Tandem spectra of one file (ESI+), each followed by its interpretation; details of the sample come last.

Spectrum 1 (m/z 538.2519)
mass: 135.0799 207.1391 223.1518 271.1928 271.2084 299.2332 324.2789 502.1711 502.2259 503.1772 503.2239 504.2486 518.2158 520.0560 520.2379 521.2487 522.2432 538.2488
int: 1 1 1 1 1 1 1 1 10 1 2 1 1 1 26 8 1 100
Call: Neutral losses: H2O to 520.2379. Fragments with one fitting formula: 135.0799 C9H11O+. Tentative formulas, best first: C27H35F3N3O5+ (score 0.11, explains 72%). RT 4.7 min.

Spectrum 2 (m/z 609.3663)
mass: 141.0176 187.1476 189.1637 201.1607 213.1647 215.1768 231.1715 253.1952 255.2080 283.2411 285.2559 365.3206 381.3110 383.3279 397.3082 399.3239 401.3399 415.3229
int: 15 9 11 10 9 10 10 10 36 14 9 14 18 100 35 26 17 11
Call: Unassigned. RT 4.8 min.

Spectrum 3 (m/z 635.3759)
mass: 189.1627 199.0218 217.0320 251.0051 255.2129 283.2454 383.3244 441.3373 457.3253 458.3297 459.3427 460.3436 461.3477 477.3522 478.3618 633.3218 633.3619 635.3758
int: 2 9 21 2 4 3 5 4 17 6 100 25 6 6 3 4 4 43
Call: C33H56NaO10+; most likely C33H56O10 as [M+Na]+. No structure assigned. Likely class: Steroids and steroid derivatives. (p = 0.89). RT 4.9 min.
Possible structures for C33H56O10 [M+Na]+ (probability): cholestane-3,7,12,25-tetrol-3-glucuronide, CC(CCCC(C)(C)O)C1CCC2C3C(O)CC4CC(OC5OC(C(=O)O)C(O)C(O)C5O)CCC4(C)C3CC(O)C12C, p=0.17 | CC(C)CC(CC(C)C1CCC2C3C(O)CC4CC(O)CCC4(C)C3CC(O)C12C)OC1OC(C(=O)O)C(O)C(O)C1O, p=0.03 | none of these, p=0.80
Peak formulas, by exact mass: 635.3758 precursor | 477.3522 C27H50NaO5+ | 459.3427 C27H48NaO4+ | 457.3253 C27H46NaO4+ | 383.3244 C25H44NaO+ | 199.0218 C8H7O6+

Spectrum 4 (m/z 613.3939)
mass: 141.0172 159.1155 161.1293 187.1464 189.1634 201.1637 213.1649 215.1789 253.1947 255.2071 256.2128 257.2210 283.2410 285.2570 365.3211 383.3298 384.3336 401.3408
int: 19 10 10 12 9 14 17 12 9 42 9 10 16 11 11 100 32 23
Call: C33H57O10+; most likely C33H56O10 as [M+H]+. No structure assigned. Likely class: Steroids and steroid derivatives. (p = 0.88). RT 4.9 min.
Peak formulas, by exact mass: 401.3408 C27H45O2+ | 383.3298 C27H43O+ | 285.2570 C21H33+ | 283.2410 C21H31+ | 253.1947 C19H25+ | 215.1789 C16H23+ | 201.1637 C15H21+ | 189.1634 C14H21+ | 187.1464 C14H19+ | 159.1155 C12H15+ | 141.0172 C6H5O4+

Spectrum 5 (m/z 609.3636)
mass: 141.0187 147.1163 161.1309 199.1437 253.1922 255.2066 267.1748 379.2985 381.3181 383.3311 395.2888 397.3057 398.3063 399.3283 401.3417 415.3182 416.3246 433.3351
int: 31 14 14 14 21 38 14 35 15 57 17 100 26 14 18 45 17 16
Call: The ion is C33H53O10+. This scan alone may not settle the call. RT 4.9 min.

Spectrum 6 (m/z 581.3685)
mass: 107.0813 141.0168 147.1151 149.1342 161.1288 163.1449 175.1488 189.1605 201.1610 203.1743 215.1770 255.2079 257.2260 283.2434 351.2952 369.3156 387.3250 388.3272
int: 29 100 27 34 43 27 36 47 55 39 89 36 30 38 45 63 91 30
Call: Unknown. RT 5.0 min.

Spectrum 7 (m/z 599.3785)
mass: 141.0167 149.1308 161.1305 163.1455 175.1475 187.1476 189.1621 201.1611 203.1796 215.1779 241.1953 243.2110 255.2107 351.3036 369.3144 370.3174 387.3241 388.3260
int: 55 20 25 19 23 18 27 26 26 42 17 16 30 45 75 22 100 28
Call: C32H55O10+; most likely C32H54O10 as [M+H]+. No structure assigned. Likely class: Steroids and steroid derivatives. (p = 0.78). RT 5.0 min.
Peak formulas, by exact mass: 387.3241 C26H43O2+ | 369.3144 C26H41O+ | 255.2107 C19H27+ | 215.1779 C16H23+ | 189.1621 C14H21+ | 187.1476 C14H19+ | 175.1475 C13H19+ | 149.1308 C11H17+ | 141.0167 C6H5O4+

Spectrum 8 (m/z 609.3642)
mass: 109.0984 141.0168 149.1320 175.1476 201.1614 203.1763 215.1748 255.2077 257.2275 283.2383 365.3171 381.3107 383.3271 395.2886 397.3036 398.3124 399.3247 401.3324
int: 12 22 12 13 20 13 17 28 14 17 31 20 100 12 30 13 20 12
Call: Tentative composition C33H53O10+. This ion alone may not settle the call. (p = 0.63). RT 5.1 min.
Peak formulas, by exact mass: 399.3247 C27H43O2+ | 383.3271 C27H43O+ | 365.3171 C27H41+ | 175.1476 C13H19+ | 149.1320 C11H17+ | 141.0168 C6H5O4+

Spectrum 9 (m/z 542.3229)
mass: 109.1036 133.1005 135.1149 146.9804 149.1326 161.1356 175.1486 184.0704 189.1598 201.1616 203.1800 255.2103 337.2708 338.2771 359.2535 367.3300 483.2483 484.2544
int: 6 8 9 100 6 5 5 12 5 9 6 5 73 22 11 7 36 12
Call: C26H50NNaO7P+; most likely C26H50NO7P as [M+Na]+. No structure assigned. Likely class: Glycerophospholipids. (p = 0.95). RT 5.7 min.
Peak formulas, by exact mass: 483.2483 C23H41NaO7P+ (loss of C3H9N) | 359.2535 C21H36NaO3+ | 255.2103 C19H27+ | 149.1326 C11H17+ | 146.9804 C2H5NaO4P+ | 133.1005 C10H13+

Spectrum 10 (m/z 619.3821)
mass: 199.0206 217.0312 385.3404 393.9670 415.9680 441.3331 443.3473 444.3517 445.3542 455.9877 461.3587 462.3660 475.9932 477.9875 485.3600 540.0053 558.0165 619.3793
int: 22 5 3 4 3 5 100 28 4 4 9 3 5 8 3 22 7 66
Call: Tentative composition C33H56NaO9+. (p = 0.62). RT 5.7 min.
Peak formulas, by exact mass: 619.3793 precursor | 443.3473 C27H48NaO3+ | 217.0312 C6H10NaO7+ | 199.0206 C6H8NaO6+

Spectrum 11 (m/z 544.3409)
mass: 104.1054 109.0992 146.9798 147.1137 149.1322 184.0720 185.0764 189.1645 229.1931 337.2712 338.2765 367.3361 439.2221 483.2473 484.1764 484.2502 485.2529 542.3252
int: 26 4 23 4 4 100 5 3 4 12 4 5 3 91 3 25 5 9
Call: Probably LPC 20:4, C28H50NO7P, as [M+H]+. Much of the strong signal is not assigned to this ion. RT 5.7 min.

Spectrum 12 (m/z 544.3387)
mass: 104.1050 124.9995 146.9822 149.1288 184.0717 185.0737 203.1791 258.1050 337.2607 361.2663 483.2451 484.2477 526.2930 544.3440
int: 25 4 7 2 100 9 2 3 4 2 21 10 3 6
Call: C28H51NO7P+; most likely C28H50NO7P as [M+H]+. No structure assigned. This scan alone may not settle the call. (p = 0.74). RT 5.8 min.
Peak formulas, by exact mass: 184.0717 C5H15NO4P+ | 124.9995 C2H6O4P+

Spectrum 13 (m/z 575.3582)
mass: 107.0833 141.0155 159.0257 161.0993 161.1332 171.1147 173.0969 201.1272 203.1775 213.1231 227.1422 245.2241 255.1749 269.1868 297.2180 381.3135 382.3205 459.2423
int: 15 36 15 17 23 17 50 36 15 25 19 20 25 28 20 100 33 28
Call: Unknown. RT 5.9 min.

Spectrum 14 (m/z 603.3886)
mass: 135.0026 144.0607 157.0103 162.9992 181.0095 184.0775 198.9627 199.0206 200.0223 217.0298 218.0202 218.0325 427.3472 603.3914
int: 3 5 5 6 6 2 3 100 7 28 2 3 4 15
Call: C33H56NaO8+; most likely C33H56O8 as [M+Na]+. No structure assigned. Likely class: Steroids and steroid derivatives. (p = 0.89). RT 6.3 min.
Peak formulas, by exact mass: 217.0298 C6H10NaO7+ | 199.0206 C6H8NaO6+ | 181.0095 C6H6NaO5+ | 162.9992 C6H4NaO4+ | 157.0103 C4H6NaO5+

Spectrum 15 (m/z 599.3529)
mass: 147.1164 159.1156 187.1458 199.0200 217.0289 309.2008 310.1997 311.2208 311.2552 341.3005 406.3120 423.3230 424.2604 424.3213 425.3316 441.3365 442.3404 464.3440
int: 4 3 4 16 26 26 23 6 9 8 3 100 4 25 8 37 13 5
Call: C33H52NaO8+; most likely C33H52O8 as [M+Na]+. No structure assigned. This scan alone may not settle the call. (p = 0.84). RT 6.7 min.
Possible structures for C33H52O8 [M+Na]+ (probability): calcidiol 25-O-(beta-glucuronide), C=C1CCC(O)CC1=CC=C1CCCC2(C)C1CCC2C(C)CCCC(C)(C)OC1OC(C(=O)O)C(O)C(O)C1O, p=0.13 | calcidiol 3-O-(beta-glucuronide), C=C1CCC(OC2OC(C(=O)O)C(O)C(O)C2O)CC1=CC=C1CCCC2(C)C1CCC2C(C)CCCC(C)(C)O, p=0.07 | 1-Hydroxyvitamin D3 3-glucopyranoside, C=C1C(=CC=C2CCCC3(C)C2CCC3C(C)CCCC(C)C)CC(OC2OC(C(=O)O)C(O)C(O)C2O)CC1O, p=0.04 | C=C1CC(O)CCC1=CC=C1CCCC2(C)C1CCC2C(C)CCCC(C)(C)OC1OC(C(=O)O)C(O)C(O)C1O, p=0.03 | none of these, p=0.73
Peak formulas, by exact mass: 311.2208 C18H31O4+ | 309.2008 C16H30NaO4+ | 199.0200 C6H8NaO6+

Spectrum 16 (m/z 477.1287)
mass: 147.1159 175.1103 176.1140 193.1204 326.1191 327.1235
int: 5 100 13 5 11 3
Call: Fragments with one fitting formula: 147.1159 C11H15+. Tentative formulas, best first: C20H26N2NaO8S+ (score 0.15, explains 96%). RT 6.9 min.

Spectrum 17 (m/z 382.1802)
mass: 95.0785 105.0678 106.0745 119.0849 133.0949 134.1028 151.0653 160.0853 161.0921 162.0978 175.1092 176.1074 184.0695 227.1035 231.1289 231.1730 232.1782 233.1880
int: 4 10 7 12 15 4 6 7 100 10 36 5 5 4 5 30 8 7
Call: Fragments with one fitting formula: 160.0853 C9H10N3+, 119.0849 C9H11+. RT 7.5 min.

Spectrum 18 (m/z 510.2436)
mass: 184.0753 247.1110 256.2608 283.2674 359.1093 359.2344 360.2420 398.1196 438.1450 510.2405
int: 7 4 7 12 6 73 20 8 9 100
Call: Tentative formulas, best first: C27H37NNaO7+ (score 0.15, explains 80%). RT 8.0 min.

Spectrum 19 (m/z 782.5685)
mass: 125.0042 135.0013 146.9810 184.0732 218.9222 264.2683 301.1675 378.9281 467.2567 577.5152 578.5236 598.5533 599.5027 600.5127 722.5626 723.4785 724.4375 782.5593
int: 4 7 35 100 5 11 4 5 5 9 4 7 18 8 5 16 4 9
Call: C44H81NO8P+; most likely C44H80NO8P as [M+H]+. No structure assigned. Likely class: Glycerophospholipids. (p = 0.76). RT 8.4 min.
Peak formulas, by exact mass: 782.5593 precursor | 600.5127 C42H66NO+ | 598.5533 C40H72NO2+ | 577.5152 C37H69O4+ | 264.2683 C18H34N+ | 184.0732 C5H15NO4P+

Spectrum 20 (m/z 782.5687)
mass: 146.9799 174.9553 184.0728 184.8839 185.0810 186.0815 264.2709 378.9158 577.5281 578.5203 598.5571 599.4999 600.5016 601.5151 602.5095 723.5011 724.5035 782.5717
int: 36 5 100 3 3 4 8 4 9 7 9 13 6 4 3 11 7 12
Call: Probably PC 36:4, C44H80NO8P, as [M+H]+. (p = 0.76). RT 8.4 min.
Peak formulas, by exact mass: 782.5717 precursor | 599.4999 C39H67O4+ | 184.0728 C5H15NO4P+

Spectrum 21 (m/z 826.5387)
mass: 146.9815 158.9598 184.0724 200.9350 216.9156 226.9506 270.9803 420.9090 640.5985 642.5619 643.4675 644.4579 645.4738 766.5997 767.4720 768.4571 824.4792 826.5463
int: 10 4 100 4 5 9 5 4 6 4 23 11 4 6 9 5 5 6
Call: Probably PC 40:10, C48H76NO8P, as [M+H]+. (p = 0.76). RT 8.6 min.
Peak formulas, by exact mass: 768.4571 C44H67NO8P+ (loss of C4H10) | 184.0724 C5H15NO4P+

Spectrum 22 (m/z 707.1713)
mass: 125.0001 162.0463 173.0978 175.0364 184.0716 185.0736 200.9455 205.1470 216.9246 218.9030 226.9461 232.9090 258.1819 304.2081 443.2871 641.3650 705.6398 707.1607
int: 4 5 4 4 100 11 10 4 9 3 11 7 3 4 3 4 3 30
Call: Reads as siloxane background ion. This scan alone may not settle the call. (p = 0.93). RT 8.6 min.

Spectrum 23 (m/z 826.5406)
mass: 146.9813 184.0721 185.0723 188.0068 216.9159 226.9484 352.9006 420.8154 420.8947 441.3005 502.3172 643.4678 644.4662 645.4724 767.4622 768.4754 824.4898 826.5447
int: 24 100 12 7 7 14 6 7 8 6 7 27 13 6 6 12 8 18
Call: A weak lead: PC 40:9;O, C48H78NO9P, [M+H-H2O]+. This scan alone may not settle the call. (p = 0.66). RT 8.6 min.
Peak formulas, by exact mass: 767.4622 C45H68O8P+ (loss of C3H9N) | 644.4662 C42H62NO4+ | 184.0721 C5H15NO4P+

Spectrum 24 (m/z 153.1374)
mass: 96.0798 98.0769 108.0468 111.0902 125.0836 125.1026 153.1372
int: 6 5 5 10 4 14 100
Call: The ion is C9H17N2+. This scan alone may not settle the call. RT 8.9 min.

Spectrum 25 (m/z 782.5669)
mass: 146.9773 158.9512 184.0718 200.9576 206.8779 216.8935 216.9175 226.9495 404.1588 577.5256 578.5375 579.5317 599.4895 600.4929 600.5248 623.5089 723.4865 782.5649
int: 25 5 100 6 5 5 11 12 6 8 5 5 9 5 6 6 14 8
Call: C44H81NO8P+; most likely C44H80NO8P as [M+H]+. No structure assigned. Likely class: Glycerophospholipids. (p = 0.89). RT 8.9 min.
Peak formulas, by exact mass: 782.5649 precursor | 579.5317 C37H71O4+ | 404.1588 C21H27NO5P+ | 184.0718 C5H15NO4P+

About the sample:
Source given for the study: animalia
Acquired on: maXis
Preparation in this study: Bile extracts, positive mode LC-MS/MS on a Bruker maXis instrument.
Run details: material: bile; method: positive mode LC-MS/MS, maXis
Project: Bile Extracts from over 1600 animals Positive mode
Keywords: Bile Acids, Animals, Bile Salts
